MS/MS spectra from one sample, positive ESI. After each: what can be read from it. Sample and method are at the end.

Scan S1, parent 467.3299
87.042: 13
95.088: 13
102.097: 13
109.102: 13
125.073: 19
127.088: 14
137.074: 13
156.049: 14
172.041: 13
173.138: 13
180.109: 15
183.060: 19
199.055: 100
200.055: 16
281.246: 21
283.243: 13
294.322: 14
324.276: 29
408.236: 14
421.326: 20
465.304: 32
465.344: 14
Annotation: Neutral losses: CH2O2 to 421.326. Small ions: 127.088 C6H11N2O+, 109.102 C8H13+. Observed at 536 s.

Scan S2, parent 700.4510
145.101: 20 [C11H13+]
146.980: 36
155.109: 17
184.073: 37
185.082: 16 [C9H13O4+]
235.139: 20
237.146: 16 [C12H22NaO3+]
246.219: 18 [C15H29NNa+]
259.167: 18
266.132: 16
291.166: 17
347.262: 16
360.280: 27
437.970: 18
495.406: 38
517.382: 68
518.385: 52
519.396: 30
641.379: 100 [C32H59NaO9P+ (C3H9N lost)]
642.381: 54
643.385: 34
700.446: 35 [precursor]
Annotation: Tentatively the lipid PC 27:1;O (C35H68NO9P, [M+Na]+). Another ion of the same compound would help confirm this. (p = 0.61). Observed at 516 s.

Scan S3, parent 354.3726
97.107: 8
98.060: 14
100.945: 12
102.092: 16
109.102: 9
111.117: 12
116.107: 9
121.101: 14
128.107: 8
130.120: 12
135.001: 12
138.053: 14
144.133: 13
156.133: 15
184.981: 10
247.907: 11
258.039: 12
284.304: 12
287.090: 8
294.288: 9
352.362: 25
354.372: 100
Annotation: Tentative composition C23H48NO+. The call may need more than this one scan. Observed at 668 s.

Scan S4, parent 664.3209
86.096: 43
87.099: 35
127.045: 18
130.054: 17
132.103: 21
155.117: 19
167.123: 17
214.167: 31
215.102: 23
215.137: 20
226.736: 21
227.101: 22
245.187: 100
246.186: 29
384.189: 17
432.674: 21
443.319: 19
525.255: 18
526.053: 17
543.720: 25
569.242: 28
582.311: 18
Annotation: Small ions: 132.103 C6H14NO2+, 86.096 C5H12N+. Commonly read as 86.096 (leucine or isoleucine immonium), though other structures fit. Observed at 237 s.

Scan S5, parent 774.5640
100.072: 11
117.090: 20 [C6H13O2+]
132.104: 8
174.154: 9
175.133: 18 [C9H19O3+]
184.074: 100 [C5H15NO4P+]
185.078: 11
215.163: 10 [C12H23O3+]
251.087: 9 [C20H11+]
251.185: 11 [C12H27O5+]
256.151: 9
331.208: 14 [C24H27O+]
378.329: 9
438.397: 8 [C27H52NO3+]
461.239: 10
603.394: 9
621.416: 16 [C32H62O9P+]
679.462: 13
756.555: 13 [C42H79NO8P+ (H2O lost)]
757.564: 8
759.548: 9
772.618: 10
Annotation: Probably PC 34:2;O, C42H80NO9P, as [M+H]+. (p = 0.73). Observed at 599 s.

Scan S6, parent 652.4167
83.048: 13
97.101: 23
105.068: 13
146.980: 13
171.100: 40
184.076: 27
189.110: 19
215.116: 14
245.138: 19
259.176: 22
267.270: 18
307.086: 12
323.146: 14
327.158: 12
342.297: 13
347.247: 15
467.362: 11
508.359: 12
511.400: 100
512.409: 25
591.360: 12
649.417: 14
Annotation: Neutral losses: C2H8NO4P to 511.400. Small ions: 97.101 C7H13+. Observed at 482 s.

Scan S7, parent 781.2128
131.935: 7
133.099: 8
244.078: 56 [C8H15NNaO6+]
245.079: 23
328.299: 8
362.114: 6
382.121: 5
384.091: 22
385.096: 8
402.097: 8
420.109: 39
444.105: 5
560.119: 100
561.127: 24
562.123: 14
562.919: 8
781.210: 26 [precursor]
Annotation: Ion C28H42N2NaO22+, likely [M+Na]+ of C28H42N2O22; structure open. (p = 0.74). Observed at 24 s.
Chance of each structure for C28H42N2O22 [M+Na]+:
0.46 CC(=O)NC1C(O)OC(CO)C(O)C1OC1OC(C(=O)O)C(OC2OC(CO)C(O)C(OC3OC(C(=O)O)=CC(O)C3O)C2NC(C)=O)C(O)C1O
0.04 CC(=O)NC1C(O)OC(CO)C(OC2OC(C(=O)O)C(OC3OC(CO)C(OC4OC(C(=O)O)=CC(O)C4O)C(O)C3NC(C)=O)C(O)C2O)C1O
0.50 other

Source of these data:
Organism listed for the study: Homo sapiens
Mass spectrometer: maXis
Preparation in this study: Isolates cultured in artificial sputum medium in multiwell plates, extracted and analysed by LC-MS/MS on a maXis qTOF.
Medium: artificial sputum medium
Material: culture
Dataset: CF Strains ASM Media
